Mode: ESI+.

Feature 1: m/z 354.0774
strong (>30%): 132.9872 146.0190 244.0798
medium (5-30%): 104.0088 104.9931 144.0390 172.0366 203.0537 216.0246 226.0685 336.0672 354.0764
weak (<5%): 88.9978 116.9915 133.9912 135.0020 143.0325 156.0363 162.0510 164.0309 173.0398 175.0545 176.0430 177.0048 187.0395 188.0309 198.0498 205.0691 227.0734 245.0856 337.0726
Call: Losses from the precursor: H2O to 336.0672. Tentative formulas, best first: C14H16N3O6S+, score 0.62. If right, neutral C14H15N3O6S, [M+H]+. Under C14H16N3O6S+: main product ions: 336.0672 C14H14N3O5S+, 198.0498 C7H8N3O4+, 172.0366 C5H6N3O4+. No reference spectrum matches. Elutes at 0.3 min.

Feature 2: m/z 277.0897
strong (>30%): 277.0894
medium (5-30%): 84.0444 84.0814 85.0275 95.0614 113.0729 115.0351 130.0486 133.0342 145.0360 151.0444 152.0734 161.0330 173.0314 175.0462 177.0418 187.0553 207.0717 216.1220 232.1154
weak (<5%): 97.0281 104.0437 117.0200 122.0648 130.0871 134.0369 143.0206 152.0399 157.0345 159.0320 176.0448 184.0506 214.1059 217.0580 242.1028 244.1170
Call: Losses from the precursor: C6H10O5 to 115.0351. Fragments with one fitting formula: 113.0729 C5H9N2O+, 95.0614 C5H7N2+, 84.0814 C5H10N+. Possible markers: 84.0814 (lysine or pipecolate immonium). No confident formula. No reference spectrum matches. Elutes at 0.3 min.

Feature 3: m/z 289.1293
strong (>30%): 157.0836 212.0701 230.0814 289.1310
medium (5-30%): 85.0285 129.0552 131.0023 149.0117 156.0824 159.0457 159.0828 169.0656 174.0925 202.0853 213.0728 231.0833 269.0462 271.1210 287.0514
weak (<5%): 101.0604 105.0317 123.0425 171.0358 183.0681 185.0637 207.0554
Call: Ion formula probably C14H17N4O3+. Elutes at 0.7 min.
Fragment ions: m/z 85.0285 C4H5O2+; m/z 129.0552 C6H9O3+; m/z 156.0824 C11H10N+; m/z 159.0457 C10H7O2+; m/z 159.0828 C11H11O+; m/z 169.0656 C12H9O+; m/z 174.0925 C11H12NO+; m/z 207.0554 C13H7N2O+ (CH10N2O2 lost); m/z 230.0814 C13H12NO3+ (CH5N3 lost); m/z 271.1210 C14H15N4O2+ (H2O lost); m/z 289.1310 C14H17N4O3+ precursor

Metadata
Source: Homo sapiens
MS platform: maXis
Preparation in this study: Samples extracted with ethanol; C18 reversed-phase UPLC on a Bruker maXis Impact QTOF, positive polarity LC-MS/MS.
Sample: method: C18 RP-UPLC maXis Impact positive mode; material: feces; clinical group: healthy late preterm infant
MassIVE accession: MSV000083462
